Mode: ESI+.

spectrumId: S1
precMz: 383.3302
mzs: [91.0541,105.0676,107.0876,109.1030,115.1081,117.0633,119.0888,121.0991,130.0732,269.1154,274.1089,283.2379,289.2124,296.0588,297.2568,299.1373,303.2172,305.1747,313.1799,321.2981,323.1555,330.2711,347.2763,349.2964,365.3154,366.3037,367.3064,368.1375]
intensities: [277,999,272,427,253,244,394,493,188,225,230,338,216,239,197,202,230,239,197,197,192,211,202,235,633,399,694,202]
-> Precursor loses NH3 to 366.3037. Low-mass fragments fit 91.0541 C7H7+. Possible markers: 91.0541 (benzyl or tropylium). It comes off at 21.1 min.

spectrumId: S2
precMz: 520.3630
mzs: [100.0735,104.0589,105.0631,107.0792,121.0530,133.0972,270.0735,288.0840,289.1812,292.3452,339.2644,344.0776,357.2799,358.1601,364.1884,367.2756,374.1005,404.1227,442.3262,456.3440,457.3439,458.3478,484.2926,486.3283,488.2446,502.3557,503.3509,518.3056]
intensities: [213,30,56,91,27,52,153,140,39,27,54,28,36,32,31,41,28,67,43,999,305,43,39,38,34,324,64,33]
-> Precursor loses CH2O2 + H2O to 456.3440. Low-mass fragments fit 133.0972 C5H13N2O2+. It comes off at 21.1 min.

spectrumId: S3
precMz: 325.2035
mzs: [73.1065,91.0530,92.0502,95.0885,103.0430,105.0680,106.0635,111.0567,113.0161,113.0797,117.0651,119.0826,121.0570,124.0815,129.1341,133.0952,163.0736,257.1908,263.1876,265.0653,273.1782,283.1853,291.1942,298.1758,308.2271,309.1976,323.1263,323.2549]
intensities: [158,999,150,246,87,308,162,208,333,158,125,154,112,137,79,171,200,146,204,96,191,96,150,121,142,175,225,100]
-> Low-mass fragments fit 117.0651 C4H9N2O2+, 111.0567 C5H7N2O+, 92.0502 C6H6N+. It comes off at 21.1 min.

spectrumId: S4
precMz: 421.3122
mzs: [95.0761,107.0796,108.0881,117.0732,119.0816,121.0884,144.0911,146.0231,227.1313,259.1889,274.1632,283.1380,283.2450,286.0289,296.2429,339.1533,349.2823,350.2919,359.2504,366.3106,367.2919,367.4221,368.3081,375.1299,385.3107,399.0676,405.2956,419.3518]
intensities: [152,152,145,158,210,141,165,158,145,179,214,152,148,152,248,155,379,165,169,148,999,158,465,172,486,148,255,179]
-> Low-mass fragments fit 119.0816 C4H11N2O2+. It comes off at 21.2 min.

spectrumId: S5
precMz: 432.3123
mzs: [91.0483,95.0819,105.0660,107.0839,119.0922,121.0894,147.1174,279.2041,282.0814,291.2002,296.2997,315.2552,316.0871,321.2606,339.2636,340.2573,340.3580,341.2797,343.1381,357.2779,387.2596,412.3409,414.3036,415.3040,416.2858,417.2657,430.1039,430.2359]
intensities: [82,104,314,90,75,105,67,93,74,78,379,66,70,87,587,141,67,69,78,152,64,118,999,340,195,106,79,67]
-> Precursor loses C2H5NO2 to 357.2779. Low-mass fragments fit 147.1174 C11H15+. It comes off at 21.2 min.

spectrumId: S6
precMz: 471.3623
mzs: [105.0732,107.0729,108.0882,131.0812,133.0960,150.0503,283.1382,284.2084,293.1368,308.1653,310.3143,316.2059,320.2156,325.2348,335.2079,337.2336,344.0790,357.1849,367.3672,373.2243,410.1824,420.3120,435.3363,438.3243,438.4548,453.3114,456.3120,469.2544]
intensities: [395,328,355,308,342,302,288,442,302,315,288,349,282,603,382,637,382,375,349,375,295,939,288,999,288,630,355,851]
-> Low-mass fragments fit 131.0812 C5H11N2O2+. It comes off at 21.4 min.

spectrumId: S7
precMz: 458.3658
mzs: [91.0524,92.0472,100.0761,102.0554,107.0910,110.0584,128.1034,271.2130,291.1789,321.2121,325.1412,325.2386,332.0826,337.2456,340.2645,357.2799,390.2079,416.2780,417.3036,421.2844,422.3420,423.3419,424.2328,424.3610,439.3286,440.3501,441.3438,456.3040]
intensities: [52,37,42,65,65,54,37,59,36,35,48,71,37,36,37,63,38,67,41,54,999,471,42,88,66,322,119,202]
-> C29H48NO3+; most likely C29H47NO3 as [M+H]+. No structure assigned. It comes off at 21.4 min.

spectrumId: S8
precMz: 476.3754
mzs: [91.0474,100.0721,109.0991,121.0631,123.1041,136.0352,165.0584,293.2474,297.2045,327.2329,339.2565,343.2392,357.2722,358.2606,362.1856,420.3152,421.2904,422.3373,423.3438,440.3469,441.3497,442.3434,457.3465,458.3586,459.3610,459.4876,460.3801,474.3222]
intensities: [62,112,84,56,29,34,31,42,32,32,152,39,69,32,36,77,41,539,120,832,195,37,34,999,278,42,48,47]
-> Composition C29H50NO4+; not identified further. It comes off at 21.4 min.

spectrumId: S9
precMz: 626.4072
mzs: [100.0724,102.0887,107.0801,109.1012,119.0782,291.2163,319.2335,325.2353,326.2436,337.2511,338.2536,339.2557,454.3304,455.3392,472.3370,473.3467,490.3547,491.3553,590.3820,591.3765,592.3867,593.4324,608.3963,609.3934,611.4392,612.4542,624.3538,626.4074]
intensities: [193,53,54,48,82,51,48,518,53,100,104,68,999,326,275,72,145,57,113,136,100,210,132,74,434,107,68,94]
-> Precursor loses H2O to 608.3963, 2 H2O to 590.3820. It comes off at 21.4 min.

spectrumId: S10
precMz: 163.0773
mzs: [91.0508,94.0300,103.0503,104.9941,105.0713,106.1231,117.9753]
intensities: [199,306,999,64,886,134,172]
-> C10H11O2+; most likely C10H10O2 as [M+H]+. No structure assigned. Some main peaks are unassigned, so the spectrum may be mixed. It comes off at 21.5 min.

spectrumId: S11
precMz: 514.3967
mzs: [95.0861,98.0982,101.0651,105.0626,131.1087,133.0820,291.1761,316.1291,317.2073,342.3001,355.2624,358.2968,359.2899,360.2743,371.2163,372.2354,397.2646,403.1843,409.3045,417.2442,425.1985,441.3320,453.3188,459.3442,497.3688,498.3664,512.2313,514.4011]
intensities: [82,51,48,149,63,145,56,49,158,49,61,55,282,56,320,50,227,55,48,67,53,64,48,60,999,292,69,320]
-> Precursor loses NH3 to 497.3688. Low-mass fragments fit 95.0861 C7H11+. It comes off at 21.7 min.

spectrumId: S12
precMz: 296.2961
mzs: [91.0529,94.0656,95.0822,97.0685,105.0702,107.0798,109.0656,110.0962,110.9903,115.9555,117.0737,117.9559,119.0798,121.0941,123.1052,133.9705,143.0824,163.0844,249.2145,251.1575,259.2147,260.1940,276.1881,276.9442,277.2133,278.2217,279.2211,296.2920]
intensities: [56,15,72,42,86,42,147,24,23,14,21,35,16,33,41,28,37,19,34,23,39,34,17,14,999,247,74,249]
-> Unassigned. It comes off at 21.7 min.

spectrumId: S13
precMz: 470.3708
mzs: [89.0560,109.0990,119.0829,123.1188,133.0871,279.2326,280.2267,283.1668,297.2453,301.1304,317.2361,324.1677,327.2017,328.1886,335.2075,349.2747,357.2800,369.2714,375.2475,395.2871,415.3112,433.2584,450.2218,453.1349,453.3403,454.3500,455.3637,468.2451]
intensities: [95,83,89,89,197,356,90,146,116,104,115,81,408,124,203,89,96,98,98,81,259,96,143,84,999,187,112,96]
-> Tentative composition C23H52NO8+. This spectrum alone may not be enough to confirm it. It comes off at 21.7 min.

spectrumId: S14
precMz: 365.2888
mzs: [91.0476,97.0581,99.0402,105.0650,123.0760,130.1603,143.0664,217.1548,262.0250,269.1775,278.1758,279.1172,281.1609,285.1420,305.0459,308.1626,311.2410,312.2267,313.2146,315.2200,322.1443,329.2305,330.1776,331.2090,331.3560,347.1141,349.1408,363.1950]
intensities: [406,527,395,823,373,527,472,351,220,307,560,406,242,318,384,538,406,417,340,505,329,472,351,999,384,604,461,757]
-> Low-mass fragments fit 130.1603 C8H20N+, 105.0650 C3H9N2O2+. It comes off at 21.7 min.

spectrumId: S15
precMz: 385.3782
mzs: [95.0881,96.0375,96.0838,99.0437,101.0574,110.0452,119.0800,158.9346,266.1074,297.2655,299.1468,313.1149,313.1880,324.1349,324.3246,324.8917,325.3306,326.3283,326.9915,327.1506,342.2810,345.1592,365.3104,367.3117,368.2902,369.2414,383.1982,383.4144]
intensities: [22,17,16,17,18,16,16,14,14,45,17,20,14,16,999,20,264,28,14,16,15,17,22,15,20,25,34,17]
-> Candidate ion formulas, none certain: C23H49N2O2+ 0.11. It comes off at 21.8 min.

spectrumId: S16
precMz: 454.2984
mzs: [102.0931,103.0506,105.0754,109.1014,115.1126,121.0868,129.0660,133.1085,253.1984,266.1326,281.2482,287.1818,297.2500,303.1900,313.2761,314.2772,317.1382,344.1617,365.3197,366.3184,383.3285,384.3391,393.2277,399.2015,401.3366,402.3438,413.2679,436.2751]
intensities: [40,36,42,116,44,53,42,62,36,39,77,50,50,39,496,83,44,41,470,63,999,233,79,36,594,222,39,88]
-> Tentative composition C28H40NO4+. Some main peaks are unassigned, so the spectrum may be mixed. It comes off at 21.9 min.

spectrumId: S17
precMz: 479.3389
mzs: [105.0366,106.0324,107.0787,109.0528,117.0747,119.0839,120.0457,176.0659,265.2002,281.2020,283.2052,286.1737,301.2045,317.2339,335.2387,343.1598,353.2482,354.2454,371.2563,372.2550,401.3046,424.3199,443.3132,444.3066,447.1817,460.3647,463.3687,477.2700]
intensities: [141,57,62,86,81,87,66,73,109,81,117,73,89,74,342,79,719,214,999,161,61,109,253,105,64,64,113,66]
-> Tentative composition C28H47O6+. Some main peaks are unassigned, so the spectrum may be mixed. It comes off at 21.9 min.

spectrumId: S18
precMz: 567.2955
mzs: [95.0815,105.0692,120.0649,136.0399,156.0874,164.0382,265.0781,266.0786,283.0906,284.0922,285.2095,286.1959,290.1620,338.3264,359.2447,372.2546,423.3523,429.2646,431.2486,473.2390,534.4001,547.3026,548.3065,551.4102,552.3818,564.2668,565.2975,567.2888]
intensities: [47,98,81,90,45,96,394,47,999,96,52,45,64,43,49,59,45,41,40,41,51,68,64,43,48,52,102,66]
ann: [null,"C8H9+","C4H10NO3+","C7H6NO2+",null,null,null,null,null,null,null,null,"C13H24NO6+",null,"C19H35O6+","C23H34NO3+",null,"C26H37O5+",null,"C23H37O10+ loss of C5H6N2",null,null,null,null,null,null,null,"precursor"]
-> Tentative composition C28H43N2O10+. It comes off at 21.9 min.

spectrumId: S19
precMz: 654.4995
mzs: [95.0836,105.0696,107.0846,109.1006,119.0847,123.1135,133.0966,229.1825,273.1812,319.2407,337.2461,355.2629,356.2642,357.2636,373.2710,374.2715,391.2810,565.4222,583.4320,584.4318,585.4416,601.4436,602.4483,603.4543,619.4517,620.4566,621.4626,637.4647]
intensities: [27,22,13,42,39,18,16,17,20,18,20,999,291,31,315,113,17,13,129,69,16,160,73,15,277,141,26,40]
ann: [null,null,null,"C8H13+",null,null,null,null,null,null,null,"C24H35O2+",null,null,null,null,null,null,null,"C36H58NO5+ loss of CH10O3",null,"C37H61O6+ loss of 2 H2O + NH3",null,null,null,"C36H62NO7+ loss of CH6O",null,"C37H65O8+ loss of NH3"]
-> Tentative composition C37H68NO8+. It comes off at 22.0 min.

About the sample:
Source: Streptomyces
MS platform: GCT
Sample metadata: material: bacterial culture isolated from marine sponge; setting: marine sponge-associated
Title: Streptomyces from around Sabang island
Tags: Marine Bacteria, Streptomyces
Repository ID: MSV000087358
